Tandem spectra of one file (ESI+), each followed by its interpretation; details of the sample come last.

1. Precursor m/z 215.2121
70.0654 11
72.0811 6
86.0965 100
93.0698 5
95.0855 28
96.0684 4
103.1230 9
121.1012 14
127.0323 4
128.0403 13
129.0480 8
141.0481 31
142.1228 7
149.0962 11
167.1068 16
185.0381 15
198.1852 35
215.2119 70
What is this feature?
Likely formula C12H26N2O ([M+H]+, ion C12H27N2O+). Retention time: 176 s.
Peak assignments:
215.2119 C12H27N2O+ (precursor)
198.1852 C12H24NO+ (loss of NH3)
142.1228 C8H16NO+ (loss of C4H11N)
103.1230 C5H15N2+
95.0855 C7H11+
93.0698 C7H9+
86.0965 C5H12N+
72.0811 C4H10N+
70.0654 C4H8N+
Candidates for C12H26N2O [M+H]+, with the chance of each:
C7:0 Cadaverine, CCCCCCC(=O)NCCCCCN (in silico) 11%
none of these 89%

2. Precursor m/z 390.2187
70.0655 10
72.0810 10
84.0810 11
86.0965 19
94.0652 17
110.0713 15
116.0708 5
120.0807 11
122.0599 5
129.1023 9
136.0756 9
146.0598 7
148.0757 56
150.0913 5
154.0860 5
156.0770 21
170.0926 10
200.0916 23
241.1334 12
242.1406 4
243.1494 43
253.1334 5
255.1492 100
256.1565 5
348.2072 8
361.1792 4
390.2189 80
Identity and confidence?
Fragments with one fitting formula: 170.0926 C7H12N3O2+, 156.0770 C6H10N3O2+, 136.0756 C8H10NO+, 129.1023 C6H13N2O+, 120.0807 C8H10N+, 116.0708 C5H10NO2+, 110.0713 C5H8N3+, 94.0652 C6H8N+, 86.0965 C5H12N+, 84.0810 C5H10N+, 72.0810 C4H10N+, 70.0655 C4H8N+. Retention time: 176 s.

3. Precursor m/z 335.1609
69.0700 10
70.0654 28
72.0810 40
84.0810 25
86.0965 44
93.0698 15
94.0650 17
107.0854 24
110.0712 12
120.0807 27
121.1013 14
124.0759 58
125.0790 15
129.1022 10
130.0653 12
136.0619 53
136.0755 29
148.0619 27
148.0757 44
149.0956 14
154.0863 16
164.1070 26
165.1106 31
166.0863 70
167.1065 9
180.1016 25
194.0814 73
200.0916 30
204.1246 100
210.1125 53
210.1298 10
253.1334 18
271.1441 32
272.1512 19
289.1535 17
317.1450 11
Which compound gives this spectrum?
Ion formula probably C17H23N2O5+. A better scan would help confirm this. Retention time: 176 s.
Peak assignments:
272.1512 C16H20N2O2+•
271.1441 C16H19N2O2+ (loss of CH2O2 + H2O)
253.1334 C16H17N2O+ (loss of CH6O4)
210.1125 C11H16NO3+
200.0916 C9H14NO4+
194.0814 C10H12NO3+
180.1016 C10H14NO2+
167.1065 C10H15O2+
166.0863 C9H12NO2+
164.1070 C10H14NO+
154.0863 C8H12NO2+
149.0956 C10H13O+
148.0757 C9H10NO+
136.0755 C8H10NO+
130.0653 C9H8N+
129.1022 C6H13N2O+
124.0759 C7H10NO+
121.1013 C9H13+
120.0807 C8H10N+
107.0854 C8H11+
94.0650 C6H8N+
93.0698 C7H9+
86.0965 C5H12N+
84.0810 C5H10N+
72.0810 C4H10N+
70.0654 C4H8N+
69.0700 C5H9+

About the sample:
Source given for the study: environmental samples
Mass spectrometer: Q Exactive
Preparation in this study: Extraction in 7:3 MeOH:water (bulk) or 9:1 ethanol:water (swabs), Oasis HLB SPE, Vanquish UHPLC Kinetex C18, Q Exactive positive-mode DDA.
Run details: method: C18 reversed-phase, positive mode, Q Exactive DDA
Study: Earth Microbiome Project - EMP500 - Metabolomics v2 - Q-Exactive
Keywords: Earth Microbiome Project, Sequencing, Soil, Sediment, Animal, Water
